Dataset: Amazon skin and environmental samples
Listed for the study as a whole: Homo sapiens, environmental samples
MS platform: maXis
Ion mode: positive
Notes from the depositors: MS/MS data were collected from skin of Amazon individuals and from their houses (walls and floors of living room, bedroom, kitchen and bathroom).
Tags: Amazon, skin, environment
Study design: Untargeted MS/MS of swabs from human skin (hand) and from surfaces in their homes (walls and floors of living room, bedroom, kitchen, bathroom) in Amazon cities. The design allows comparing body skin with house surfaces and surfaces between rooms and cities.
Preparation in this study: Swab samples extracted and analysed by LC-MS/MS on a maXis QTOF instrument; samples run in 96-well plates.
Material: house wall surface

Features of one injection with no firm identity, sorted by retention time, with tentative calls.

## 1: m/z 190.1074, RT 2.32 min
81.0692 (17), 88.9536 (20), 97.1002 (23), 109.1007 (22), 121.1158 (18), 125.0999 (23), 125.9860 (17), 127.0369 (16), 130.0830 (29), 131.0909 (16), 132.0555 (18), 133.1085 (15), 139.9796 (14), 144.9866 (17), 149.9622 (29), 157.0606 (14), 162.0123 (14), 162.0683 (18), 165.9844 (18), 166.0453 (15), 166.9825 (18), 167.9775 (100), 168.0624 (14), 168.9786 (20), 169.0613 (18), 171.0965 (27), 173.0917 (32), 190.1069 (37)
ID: Ion formula probably C8H16NO4+. This scan alone may not settle the call. Some main peaks are unassigned, so the spectrum may be mixed.

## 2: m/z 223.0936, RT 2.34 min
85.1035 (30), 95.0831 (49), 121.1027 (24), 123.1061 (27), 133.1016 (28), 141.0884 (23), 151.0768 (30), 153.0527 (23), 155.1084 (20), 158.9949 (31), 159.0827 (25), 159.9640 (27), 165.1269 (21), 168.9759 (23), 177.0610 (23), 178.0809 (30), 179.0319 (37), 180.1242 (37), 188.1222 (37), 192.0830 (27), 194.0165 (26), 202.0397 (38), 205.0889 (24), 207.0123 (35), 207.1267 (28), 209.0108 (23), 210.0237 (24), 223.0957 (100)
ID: Ion formula probably C10H16NaO4+. This scan alone may not settle the call. Some main peaks are unassigned, so the spectrum may be mixed.

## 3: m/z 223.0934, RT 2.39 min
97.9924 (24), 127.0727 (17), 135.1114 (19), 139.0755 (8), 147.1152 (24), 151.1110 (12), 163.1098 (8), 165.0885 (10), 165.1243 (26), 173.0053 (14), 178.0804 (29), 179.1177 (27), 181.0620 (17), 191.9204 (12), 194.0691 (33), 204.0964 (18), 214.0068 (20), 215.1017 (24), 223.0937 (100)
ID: Ion formula probably C10H16NaO4+. This scan alone may not settle the call. Some main peaks are unassigned, so the spectrum may be mixed.

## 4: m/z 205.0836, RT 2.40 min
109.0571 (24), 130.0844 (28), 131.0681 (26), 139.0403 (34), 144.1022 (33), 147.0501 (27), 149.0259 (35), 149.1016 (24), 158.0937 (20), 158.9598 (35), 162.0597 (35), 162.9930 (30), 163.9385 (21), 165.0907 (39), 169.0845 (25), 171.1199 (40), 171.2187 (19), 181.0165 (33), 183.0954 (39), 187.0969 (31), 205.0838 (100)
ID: Ion formula probably C10H14NaO3+. This scan alone may not settle the call. Some main peaks are unassigned, so the spectrum may be mixed.

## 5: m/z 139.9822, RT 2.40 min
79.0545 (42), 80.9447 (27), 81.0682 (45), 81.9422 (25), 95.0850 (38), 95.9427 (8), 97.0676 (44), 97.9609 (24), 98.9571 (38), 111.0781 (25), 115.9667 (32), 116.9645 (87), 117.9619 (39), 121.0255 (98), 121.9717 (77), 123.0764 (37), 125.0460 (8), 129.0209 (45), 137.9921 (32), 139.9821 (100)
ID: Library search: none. Formula: undetermined. Neutral losses: H2O to 121.9717.

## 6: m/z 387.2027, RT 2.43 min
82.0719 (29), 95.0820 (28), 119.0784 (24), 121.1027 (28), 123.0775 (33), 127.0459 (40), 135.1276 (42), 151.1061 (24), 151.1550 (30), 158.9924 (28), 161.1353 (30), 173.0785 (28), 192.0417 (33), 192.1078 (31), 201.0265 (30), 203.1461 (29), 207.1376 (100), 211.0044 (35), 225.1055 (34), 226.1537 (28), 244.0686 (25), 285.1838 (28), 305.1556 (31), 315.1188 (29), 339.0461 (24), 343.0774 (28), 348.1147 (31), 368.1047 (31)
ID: Ion formula probably C19H31O8+. This scan alone may not settle the call. Some main peaks are unassigned, so the spectrum may be mixed.

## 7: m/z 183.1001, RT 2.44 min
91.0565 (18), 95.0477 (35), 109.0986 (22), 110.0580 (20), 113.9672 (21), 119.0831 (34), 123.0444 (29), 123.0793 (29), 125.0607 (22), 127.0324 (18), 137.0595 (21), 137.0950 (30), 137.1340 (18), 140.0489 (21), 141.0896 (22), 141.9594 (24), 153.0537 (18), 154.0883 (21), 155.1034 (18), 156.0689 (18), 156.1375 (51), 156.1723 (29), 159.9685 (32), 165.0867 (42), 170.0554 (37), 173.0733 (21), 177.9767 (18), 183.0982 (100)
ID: Ion formula probably C6H11N6O+. This scan alone may not settle the call. Some main peaks are unassigned, so the spectrum may be mixed.

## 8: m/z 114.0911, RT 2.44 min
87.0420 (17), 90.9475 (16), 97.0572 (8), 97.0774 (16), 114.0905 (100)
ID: Ion formula probably C6H12NO+.

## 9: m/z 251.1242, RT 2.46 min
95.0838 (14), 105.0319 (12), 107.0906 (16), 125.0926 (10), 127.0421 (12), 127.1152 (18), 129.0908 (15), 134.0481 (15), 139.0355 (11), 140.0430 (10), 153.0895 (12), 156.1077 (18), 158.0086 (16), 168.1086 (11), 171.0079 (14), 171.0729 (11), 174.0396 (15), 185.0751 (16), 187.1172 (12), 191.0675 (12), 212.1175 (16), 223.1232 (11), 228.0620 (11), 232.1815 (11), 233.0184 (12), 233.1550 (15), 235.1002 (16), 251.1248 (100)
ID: Ion formula probably C12H20NaO4+. This scan alone may not settle the call.

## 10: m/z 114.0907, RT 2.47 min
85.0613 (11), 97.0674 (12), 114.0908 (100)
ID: The ion is C6H12NO+. This scan alone may not settle the call.

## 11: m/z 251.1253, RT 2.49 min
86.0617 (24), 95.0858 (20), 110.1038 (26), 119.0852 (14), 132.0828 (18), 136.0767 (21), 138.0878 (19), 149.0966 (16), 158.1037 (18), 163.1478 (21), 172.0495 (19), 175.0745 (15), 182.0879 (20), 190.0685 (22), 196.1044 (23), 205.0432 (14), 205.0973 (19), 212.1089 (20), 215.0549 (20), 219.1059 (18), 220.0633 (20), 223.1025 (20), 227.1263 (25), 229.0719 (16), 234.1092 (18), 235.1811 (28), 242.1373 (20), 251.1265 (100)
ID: Ion formula probably C12H20NaO4+. This scan alone may not settle the call. Some main peaks are unassigned, so the spectrum may be mixed.

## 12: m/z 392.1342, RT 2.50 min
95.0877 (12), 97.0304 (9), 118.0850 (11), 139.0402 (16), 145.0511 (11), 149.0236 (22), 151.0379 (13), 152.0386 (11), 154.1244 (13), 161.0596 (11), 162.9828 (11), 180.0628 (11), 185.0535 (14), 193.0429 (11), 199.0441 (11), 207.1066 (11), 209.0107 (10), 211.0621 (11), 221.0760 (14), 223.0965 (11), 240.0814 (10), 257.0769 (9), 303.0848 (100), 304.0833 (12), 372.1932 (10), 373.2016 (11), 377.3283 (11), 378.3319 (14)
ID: Ion formula probably C19H22NO8+.
Annotated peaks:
- m/z 304.0833 C15H14NO6+ (C4H8O2 lost)
- m/z 303.0848 C16H15O6+ (C3H7NO2 lost)
- m/z 240.0814 C18H10N+
- m/z 223.0965 C12H15O4+
- m/z 211.0621 C13H9NO2+•
- m/z 199.0441 C5H11O8+
- m/z 161.0596 C10H9O2+
- m/z 149.0236 C8H5O3+

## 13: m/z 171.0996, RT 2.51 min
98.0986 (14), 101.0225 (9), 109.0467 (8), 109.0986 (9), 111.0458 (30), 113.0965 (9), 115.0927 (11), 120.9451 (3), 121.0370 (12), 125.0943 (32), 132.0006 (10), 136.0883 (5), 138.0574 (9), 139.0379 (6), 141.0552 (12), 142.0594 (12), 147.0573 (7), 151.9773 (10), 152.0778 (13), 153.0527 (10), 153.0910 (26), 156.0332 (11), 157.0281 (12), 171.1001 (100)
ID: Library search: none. Formula: undetermined. Neutral losses: CH2O2 to 125.0943.

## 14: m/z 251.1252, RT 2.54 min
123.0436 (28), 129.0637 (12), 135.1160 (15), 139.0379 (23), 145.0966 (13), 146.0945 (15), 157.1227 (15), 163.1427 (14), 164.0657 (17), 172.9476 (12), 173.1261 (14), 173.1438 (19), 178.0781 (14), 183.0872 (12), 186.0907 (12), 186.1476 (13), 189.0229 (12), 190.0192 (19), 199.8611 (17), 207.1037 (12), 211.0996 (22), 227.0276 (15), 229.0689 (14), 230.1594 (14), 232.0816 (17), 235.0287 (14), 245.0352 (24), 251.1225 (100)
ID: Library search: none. Formula: undetermined. Small ions: 157.1227 C9H17O2+, 145.0966 C6H13N2O2+.

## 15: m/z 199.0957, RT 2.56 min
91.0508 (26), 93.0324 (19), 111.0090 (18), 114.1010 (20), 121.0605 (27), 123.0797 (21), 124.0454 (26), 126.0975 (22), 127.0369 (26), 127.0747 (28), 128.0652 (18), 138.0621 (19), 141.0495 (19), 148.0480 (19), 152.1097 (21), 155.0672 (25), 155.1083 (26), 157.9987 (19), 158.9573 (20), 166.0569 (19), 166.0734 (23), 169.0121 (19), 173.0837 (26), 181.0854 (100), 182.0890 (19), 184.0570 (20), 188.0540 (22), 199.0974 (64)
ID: The ion is C10H15O4+. This scan alone may not settle the call. Some main peaks are unassigned, so the spectrum may be mixed.

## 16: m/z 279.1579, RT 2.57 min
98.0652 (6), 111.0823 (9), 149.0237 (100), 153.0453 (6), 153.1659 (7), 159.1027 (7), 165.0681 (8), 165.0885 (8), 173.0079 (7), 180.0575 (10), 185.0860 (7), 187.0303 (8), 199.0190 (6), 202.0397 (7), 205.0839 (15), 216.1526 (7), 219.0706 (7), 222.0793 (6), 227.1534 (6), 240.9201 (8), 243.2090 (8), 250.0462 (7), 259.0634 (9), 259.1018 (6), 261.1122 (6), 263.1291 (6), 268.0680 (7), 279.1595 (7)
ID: Tentatively Dibutyl phthalate, CCCCOC(=O)c1ccccc1C(=O)OCCCC or a related isomer (C16H22O4, [M+H]+).
Candidates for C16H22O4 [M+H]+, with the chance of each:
- 0.24 Dibutyl phthalate, CCCCOC(=O)c1ccccc1C(=O)OCCCC
- 0.76 not listed
Annotated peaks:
- m/z 279.1595 C16H23O4+ (precursor)
- m/z 263.1291 C15H19O4+ (CH4 lost)
- m/z 149.0237 C8H5O3+

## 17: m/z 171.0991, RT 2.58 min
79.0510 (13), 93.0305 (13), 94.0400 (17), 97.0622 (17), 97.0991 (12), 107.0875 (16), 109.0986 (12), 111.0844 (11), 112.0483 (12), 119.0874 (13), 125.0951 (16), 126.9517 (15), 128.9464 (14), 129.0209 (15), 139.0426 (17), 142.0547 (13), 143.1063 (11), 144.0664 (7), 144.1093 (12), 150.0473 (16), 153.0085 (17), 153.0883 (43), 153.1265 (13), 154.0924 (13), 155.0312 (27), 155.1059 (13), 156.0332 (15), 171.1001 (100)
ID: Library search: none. Formula: undetermined. Neutral losses: H2O to 153.0883, C2H2O3 to 97.0991.

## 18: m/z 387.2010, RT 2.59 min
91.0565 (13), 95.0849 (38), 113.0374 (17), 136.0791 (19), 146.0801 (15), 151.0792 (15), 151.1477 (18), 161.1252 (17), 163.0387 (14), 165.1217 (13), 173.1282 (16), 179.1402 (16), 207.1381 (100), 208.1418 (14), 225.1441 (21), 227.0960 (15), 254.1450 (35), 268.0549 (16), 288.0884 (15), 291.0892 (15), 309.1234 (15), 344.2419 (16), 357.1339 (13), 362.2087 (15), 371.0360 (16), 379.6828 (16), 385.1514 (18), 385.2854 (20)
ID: Ion formula probably C19H31O8+. Some main peaks are unassigned, so the spectrum may be mixed.

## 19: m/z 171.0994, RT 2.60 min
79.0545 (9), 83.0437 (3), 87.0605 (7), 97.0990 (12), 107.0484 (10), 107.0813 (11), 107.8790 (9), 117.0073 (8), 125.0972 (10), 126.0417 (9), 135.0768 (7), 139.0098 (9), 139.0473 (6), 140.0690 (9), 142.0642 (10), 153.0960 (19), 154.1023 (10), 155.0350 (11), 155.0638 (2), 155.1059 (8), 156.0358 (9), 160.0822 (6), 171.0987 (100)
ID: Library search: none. Formula: undetermined. Neutral losses: C2H7N to 126.0417, C2H2O3 to 97.0990. Small ions: 107.0813 C3H11N2O2+.
